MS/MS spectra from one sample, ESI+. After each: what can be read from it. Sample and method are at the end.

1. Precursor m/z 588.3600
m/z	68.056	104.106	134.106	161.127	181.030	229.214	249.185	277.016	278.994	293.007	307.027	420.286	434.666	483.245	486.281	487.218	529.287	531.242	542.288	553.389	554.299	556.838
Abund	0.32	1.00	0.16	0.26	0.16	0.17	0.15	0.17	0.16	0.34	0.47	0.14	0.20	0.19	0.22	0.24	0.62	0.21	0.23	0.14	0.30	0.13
Losses from the precursor: C3H9N to 529.287. Fragments with one fitting formula: 104.106 C5H14NO+. Often a marker: 104.106 (choline); isomers are possible. Formula: undetermined. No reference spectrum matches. It comes off at 666 s.

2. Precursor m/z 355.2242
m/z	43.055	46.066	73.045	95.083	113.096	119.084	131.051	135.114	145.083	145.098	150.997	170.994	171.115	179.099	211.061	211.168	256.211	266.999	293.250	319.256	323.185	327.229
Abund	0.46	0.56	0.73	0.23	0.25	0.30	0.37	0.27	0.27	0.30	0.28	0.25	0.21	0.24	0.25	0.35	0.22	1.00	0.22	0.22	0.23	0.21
Losses from the precursor: CO to 327.229. Fragments with one fitting formula: 46.066 C2H8N+, 43.055 C3H7+. Formula: undetermined. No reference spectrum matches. It comes off at 667 s.

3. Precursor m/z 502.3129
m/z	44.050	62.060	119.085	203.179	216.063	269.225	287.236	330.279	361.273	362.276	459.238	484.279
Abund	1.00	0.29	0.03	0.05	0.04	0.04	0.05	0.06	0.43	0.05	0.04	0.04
Fragments with one fitting formula: 62.060 C2H8NO+, 44.050 C2H6N+. Formula: undetermined. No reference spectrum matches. It comes off at 668 s.

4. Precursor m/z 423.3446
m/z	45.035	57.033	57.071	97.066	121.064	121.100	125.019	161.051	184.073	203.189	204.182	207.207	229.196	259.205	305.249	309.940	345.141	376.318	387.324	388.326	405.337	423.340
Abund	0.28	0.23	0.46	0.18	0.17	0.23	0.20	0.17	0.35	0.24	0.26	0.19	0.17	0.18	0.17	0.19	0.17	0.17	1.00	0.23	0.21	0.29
Losses from the precursor: 2 H2O to 387.324. Fragments with one fitting formula: 121.100 C9H13+, 57.071 C4H9+, 57.033 C3H5O+. Formula: undetermined. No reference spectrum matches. It comes off at 668 s.

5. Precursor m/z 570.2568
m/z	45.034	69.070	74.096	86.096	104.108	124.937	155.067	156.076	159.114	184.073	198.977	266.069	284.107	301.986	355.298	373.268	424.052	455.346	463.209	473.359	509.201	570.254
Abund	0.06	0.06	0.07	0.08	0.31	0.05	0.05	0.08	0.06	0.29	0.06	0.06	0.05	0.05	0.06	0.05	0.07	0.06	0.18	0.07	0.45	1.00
Fragments with one fitting formula: 104.108 C5H14NO+, 86.096 C5H12N+, 74.096 C4H12N+, 69.070 C5H9+, 45.034 C2H5O+. Often a marker: 104.108 (choline); isomers are possible. Formula: undetermined. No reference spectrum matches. It comes off at 669 s.

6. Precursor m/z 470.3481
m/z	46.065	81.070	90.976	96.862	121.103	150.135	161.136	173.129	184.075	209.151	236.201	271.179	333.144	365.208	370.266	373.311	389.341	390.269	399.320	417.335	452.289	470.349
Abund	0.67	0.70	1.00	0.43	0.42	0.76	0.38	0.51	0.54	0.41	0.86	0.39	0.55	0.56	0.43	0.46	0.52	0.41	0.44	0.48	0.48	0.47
Fragments with one fitting formula: 81.070 C6H9+, 46.065 C2H8N+. Formula: undetermined. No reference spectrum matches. It comes off at 670 s.

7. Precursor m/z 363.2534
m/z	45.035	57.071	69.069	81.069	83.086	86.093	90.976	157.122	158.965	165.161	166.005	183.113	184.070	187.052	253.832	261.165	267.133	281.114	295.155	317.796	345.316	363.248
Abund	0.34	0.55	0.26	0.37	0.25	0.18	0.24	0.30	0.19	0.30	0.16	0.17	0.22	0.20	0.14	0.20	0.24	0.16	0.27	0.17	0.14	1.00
Formula candidates: C22H35O4+ (score 0.75, explains 44%). If C22H35O4+: fragments: 261.165 C20H21+, 157.122 C9H17O2+, 83.086 C6H11+, 81.069 C6H9+, 69.069 C5H9+, 57.071 C4H9+, 45.035 C2H5O+. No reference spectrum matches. It comes off at 671 s.

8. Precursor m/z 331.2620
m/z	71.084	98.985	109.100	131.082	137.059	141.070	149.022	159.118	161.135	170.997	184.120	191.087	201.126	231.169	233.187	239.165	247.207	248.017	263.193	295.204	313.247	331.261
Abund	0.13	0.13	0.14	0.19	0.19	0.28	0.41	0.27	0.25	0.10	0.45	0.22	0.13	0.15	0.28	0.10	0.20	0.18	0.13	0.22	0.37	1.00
Best ion formula, uncertain: C22H35O2+. Another ion of the same compound would help confirm this. It comes off at 673 s.

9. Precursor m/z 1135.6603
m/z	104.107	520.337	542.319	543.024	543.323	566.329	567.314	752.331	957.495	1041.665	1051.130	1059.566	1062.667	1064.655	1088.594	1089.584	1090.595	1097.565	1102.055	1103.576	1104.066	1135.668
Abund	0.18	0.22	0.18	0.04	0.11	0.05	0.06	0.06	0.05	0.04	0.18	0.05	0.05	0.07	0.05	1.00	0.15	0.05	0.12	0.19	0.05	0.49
Losses from the precursor: C2H7N to 1090.595. Fragments with one fitting formula: 104.107 C5H14NO+. Often a marker: 104.107 (choline); isomers are possible. Formula: undetermined. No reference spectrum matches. It comes off at 673 s.

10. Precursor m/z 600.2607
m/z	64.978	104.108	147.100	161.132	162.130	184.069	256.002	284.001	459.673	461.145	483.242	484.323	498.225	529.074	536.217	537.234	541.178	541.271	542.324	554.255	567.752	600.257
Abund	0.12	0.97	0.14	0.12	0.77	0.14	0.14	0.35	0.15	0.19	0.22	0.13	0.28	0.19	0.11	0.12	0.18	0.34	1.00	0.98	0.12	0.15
Losses from the precursor: CH2O2 to 554.255. Fragments with one fitting formula: 161.132 C12H17+, 104.108 C5H14NO+. Often a marker: 104.108 (choline); isomers are possible. Formula: undetermined. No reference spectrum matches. It comes off at 674 s.

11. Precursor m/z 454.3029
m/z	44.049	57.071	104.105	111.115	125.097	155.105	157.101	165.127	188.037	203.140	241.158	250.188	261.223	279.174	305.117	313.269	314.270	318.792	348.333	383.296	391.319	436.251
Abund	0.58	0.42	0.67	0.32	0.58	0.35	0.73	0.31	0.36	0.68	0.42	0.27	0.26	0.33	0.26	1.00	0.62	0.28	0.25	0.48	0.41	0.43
Fragments with one fitting formula: 157.101 C12H13+, 125.097 C8H13O+, 44.049 C2H6N+. Formula: undetermined. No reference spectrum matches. It comes off at 675 s.

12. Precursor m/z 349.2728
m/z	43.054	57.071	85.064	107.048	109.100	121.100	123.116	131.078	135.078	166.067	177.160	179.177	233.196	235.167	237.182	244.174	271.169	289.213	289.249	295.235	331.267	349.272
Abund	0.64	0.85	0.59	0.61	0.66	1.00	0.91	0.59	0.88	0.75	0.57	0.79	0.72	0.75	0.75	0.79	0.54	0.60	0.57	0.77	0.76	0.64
Fragments with one fitting formula: 123.116 C9H15+, 57.071 C4H9+, 43.054 C3H7+. Formula: undetermined. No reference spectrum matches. It comes off at 675 s.

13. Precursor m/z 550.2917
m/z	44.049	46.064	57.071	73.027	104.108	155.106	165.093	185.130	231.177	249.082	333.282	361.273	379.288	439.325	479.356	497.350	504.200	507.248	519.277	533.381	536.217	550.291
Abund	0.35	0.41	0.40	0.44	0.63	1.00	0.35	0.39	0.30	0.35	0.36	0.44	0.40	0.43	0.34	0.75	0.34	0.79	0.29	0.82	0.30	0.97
Fragments with one fitting formula: 57.071 C4H9+, 46.064 C2H8N+, 44.049 C2H6N+. Formula: undetermined. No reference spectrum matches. It comes off at 678 s.

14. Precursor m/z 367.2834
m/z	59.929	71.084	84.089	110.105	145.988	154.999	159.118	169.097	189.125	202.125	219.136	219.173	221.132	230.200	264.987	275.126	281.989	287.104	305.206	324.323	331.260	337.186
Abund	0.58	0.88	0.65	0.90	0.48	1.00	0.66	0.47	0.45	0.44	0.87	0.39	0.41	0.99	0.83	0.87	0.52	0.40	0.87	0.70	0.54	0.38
Fragments with one fitting formula: 159.118 C12H15+, 71.084 C5H11+. Formula: undetermined. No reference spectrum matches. It comes off at 680 s.

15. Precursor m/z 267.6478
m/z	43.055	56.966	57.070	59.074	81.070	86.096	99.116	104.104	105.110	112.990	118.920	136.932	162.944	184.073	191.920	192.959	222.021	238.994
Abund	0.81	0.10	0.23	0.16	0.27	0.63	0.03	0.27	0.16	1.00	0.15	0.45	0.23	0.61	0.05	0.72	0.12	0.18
Fragments with one fitting formula: 57.070 C4H9+, 43.055 C3H7+. Formula: undetermined. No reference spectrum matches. It comes off at 683 s.

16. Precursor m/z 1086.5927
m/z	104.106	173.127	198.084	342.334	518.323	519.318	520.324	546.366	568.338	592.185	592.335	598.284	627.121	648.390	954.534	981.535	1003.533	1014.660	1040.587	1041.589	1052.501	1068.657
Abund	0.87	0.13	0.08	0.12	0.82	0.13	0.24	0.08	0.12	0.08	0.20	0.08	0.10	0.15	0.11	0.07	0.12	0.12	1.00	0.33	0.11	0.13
Losses from the precursor: CH2O2 to 1040.587. Fragments with one fitting formula: 104.106 C5H14NO+. Often a marker: 104.106 (choline); isomers are possible. Formula: undetermined. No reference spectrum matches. It comes off at 685 s.

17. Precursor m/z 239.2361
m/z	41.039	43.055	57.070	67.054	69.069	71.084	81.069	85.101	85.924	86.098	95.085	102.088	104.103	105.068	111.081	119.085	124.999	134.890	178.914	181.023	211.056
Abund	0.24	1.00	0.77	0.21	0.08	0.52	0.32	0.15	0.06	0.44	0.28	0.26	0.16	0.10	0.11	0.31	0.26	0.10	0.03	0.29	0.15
Fragments with one fitting formula: 111.081 C7H11O+, 95.085 C7H11+, 85.101 C6H13+, 81.069 C6H9+, 67.054 C5H7+, 57.070 C4H9+, 43.055 C3H7+, 41.039 C3H5+. Formula: undetermined. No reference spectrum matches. It comes off at 685 s.

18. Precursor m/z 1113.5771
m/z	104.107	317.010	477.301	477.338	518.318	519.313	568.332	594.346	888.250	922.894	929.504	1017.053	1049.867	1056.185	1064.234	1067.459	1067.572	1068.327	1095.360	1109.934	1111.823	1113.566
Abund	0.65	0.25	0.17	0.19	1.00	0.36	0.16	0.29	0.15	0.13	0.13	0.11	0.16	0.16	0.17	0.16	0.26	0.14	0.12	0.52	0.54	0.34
Losses from the precursor: CH2O2 to 1067.572. Fragments with one fitting formula: 104.107 C5H14NO+. Often a marker: 104.107 (choline); isomers are possible. Formula: undetermined. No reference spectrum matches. It comes off at 687 s.

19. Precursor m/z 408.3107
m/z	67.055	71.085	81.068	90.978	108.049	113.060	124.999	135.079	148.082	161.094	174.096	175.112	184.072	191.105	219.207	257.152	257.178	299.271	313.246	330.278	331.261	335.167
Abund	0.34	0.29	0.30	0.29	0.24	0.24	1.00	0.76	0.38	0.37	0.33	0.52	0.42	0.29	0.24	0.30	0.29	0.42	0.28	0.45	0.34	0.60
Fragments with one fitting formula: 113.060 C6H9O2+, 71.085 C5H11+, 67.055 C5H7+. Formula: undetermined. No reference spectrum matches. It comes off at 689 s.

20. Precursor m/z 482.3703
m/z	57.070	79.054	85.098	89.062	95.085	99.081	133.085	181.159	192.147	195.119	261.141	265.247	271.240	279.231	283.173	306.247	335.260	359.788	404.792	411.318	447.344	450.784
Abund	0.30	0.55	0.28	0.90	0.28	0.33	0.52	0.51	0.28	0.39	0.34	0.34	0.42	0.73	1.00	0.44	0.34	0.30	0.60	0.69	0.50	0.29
Best ion formula, uncertain: C24H52NO8+. The call may need more than this one scan. It comes off at 689 s.

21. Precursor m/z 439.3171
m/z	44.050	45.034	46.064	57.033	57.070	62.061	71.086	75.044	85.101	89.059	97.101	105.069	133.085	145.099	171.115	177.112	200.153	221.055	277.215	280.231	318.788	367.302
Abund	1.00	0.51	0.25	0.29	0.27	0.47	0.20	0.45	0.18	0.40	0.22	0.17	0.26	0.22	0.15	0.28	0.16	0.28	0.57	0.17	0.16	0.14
Formula candidates: C24H43N2O5+ (score 0.51, explains 88%). If C24H43N2O5+: fragments: 277.215 C18H29O2+, 105.069 C8H9+, 97.101 C7H13+, 85.101 C6H13+, 75.044 C3H7O2+, 71.086 C5H11+, 62.061 C2H8NO+, 57.070 C4H9+, 57.033 C3H5O+, 46.064 C2H8N+, 45.034 C2H5O+, 44.050 C2H6N+. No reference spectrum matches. It comes off at 691 s.

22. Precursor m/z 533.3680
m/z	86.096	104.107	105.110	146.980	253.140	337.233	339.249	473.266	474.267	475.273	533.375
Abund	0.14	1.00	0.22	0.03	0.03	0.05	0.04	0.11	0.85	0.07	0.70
Fragments with one fitting formula: 104.107 C5H14NO+, 86.096 C5H12N+. Often a marker: 104.107 (choline); isomers are possible. Formula: undetermined. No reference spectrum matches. It comes off at 691 s.

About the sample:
Organism or sample type: Homo sapiens
Mass spectrometer: 6545 Q-TOF LC/MS
Run details: dose: 5 uL injection; method: reversed-phase LC
Title: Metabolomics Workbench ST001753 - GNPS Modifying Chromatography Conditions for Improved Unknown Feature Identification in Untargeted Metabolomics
Tags: GNPS
MassIVE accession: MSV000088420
